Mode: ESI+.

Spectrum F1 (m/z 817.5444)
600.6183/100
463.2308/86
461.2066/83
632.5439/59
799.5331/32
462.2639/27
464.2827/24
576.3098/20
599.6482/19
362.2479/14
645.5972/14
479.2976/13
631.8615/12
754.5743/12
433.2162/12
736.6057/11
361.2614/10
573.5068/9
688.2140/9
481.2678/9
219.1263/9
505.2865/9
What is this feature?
Likely formula C48H69N3O7 ([M+NH4]+, ion C48H73N4O7+). Another ion of the same compound would help confirm this. (p = 0.74). It comes off at 38.7 min.
Peak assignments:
m/z 799.5331 C48H71N4O6+ loss of H2O
m/z 576.3098 C35H44O7+•
m/z 481.2678 C28H37N2O5+
m/z 479.2976 C25H41N3O6+•
m/z 464.2827 C32H36N2O+•
m/z 463.2308 C23H33N3O7+•
m/z 462.2639 C29H36NO4+
m/z 461.2066 C27H29N2O5+
m/z 433.2162 C31H29O2+
m/z 362.2479 C25H32NO+

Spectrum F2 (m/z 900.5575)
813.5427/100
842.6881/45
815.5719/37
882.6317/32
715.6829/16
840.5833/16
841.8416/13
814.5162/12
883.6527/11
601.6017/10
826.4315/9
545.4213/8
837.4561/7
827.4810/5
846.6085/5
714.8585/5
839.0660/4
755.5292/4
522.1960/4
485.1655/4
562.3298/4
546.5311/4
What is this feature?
Tentative composition C47H83NO13P+. Another ion of the same compound would help confirm this. It comes off at 38.4 min.

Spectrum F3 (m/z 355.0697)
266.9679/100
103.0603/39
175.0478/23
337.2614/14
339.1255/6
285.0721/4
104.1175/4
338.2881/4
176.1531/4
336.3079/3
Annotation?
Likely siloxane background ion. A better scan would help confirm this. (p = 0.93). It comes off at 38.9 min.

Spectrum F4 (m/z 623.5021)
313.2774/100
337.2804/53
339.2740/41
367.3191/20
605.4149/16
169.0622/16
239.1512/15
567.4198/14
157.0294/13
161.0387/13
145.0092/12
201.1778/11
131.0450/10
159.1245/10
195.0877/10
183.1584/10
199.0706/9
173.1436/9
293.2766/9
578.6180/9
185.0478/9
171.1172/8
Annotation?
Composition C41H67O4+; not identified further. A better scan would help confirm this. Some main peaks are unassigned, so the spectrum may be mixed. It comes off at 38.3 min.

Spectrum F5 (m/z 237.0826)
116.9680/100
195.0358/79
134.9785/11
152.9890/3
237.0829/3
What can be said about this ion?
Reads as calcium adduct ion (CaC8H21O3S+). (p = 0.93). It comes off at 37.5 min.

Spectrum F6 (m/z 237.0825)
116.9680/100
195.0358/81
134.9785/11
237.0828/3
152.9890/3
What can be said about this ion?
Reads as calcium adduct ion (CaC8H21O3S+). (p = 0.93). It comes off at 38.5 min.

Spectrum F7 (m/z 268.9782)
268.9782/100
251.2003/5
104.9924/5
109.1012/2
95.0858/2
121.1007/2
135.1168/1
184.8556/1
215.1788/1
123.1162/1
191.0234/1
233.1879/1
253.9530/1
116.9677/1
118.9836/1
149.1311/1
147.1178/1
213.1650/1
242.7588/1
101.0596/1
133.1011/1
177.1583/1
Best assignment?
No formula scored well. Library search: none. It comes off at 38.9 min.

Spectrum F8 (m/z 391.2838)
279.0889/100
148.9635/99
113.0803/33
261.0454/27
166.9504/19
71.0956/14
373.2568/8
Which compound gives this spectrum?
Tentative composition C24H39O4+. A better scan would help confirm this. Some main peaks are unassigned, so the spectrum may be mixed. It comes off at 37.2 min.

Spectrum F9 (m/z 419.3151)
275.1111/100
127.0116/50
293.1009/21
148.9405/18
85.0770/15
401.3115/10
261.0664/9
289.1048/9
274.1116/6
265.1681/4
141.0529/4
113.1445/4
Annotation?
Tentative composition C26H43O4+. A better scan would help confirm this. Some main peaks are unassigned, so the spectrum may be mixed. It comes off at 38.6 min.

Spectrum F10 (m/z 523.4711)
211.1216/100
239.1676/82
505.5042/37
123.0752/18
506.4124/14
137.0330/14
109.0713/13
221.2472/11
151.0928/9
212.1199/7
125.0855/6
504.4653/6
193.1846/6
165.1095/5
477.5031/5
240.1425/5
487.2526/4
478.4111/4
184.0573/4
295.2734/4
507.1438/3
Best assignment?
Composition C33H63O4+; not identified further. A better scan would help confirm this. It comes off at 38.7 min.

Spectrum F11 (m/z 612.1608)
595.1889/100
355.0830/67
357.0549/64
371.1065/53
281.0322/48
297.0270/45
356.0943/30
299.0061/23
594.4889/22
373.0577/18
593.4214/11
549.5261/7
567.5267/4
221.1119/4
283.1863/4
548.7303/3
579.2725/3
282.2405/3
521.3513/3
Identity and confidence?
Likely siloxane background ion. A better scan would help confirm this. (p = 0.93). It comes off at 36.5 min.

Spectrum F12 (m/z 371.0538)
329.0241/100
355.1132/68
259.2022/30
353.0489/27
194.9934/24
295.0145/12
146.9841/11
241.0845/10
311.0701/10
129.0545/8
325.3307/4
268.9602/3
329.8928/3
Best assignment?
Likely metal adduct ion. A better scan would help confirm this. (p = 0.76). It comes off at 37.9 min.

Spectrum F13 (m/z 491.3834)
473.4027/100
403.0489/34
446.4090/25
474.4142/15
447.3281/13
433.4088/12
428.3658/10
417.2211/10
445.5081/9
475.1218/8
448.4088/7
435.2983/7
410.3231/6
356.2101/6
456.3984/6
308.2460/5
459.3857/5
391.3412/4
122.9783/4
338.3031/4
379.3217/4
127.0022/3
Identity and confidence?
Tentative composition C29H51N2O4+. A better scan would help confirm this. Some main peaks are unassigned, so the spectrum may be mixed. It comes off at 37.3 min.

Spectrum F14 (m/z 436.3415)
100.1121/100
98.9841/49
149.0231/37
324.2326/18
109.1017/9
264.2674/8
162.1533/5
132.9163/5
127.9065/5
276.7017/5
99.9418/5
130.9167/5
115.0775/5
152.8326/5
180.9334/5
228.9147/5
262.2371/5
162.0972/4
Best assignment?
Small ions: 109.1017 C8H13+, 100.1121 C6H14N+. No formula scored well. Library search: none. It comes off at 36.7 min.

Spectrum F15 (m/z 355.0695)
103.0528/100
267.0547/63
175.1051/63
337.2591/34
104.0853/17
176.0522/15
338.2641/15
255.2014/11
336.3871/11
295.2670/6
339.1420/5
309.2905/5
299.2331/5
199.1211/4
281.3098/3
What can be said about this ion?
Likely siloxane background ion. A better scan would help confirm this. (p = 0.93). It comes off at 37.4 min.

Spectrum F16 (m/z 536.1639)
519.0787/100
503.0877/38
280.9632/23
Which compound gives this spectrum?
Likely siloxane background ion. A better scan would help confirm this. (p = 0.93). It comes off at 38.2 min.

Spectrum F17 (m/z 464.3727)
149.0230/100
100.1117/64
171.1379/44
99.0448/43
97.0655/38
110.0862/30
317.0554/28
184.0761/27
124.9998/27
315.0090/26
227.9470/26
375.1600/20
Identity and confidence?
Small ions: 171.1379 C10H19O2+, 100.1117 C6H14N+, 97.0655 C6H9O+. No formula scored well. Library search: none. It comes off at 37.5 min.

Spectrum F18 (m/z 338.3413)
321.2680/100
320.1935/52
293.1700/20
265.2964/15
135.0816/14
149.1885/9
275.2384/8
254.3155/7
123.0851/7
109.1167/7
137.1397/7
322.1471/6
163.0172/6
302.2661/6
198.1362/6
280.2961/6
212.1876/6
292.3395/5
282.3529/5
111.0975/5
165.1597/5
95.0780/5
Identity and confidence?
Tentative composition C22H44NO+. A better scan would help confirm this. It comes off at 37.2 min.

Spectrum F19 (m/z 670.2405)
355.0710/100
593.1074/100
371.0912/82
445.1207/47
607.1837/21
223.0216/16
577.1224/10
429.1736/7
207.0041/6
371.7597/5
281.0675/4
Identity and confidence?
Likely siloxane background ion. A better scan would help confirm this. (p = 0.93). It comes off at 38.7 min.

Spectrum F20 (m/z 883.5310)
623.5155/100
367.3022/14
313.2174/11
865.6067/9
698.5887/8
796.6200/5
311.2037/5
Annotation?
Probably PI 38:6, C47H79O13P, as [M+H]+. A better scan would help confirm this. (p = 0.90). It comes off at 38.5 min.
Peak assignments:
m/z 313.2174 C21H29O2+

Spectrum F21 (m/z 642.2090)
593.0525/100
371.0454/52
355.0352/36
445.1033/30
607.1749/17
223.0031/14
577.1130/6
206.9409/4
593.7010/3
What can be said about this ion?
Likely siloxane background ion. A better scan would help confirm this. (p = 0.93). It comes off at 38.7 min.

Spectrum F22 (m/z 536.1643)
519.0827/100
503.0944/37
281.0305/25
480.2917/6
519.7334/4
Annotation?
Likely siloxane background ion. A better scan would help confirm this. (p = 0.93). It comes off at 37.1 min.

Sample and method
Source: Mus musculus
Mass spectrometer: LTQ Orbitrap Velos Pro
Material: lung
Time: 7 days
Method: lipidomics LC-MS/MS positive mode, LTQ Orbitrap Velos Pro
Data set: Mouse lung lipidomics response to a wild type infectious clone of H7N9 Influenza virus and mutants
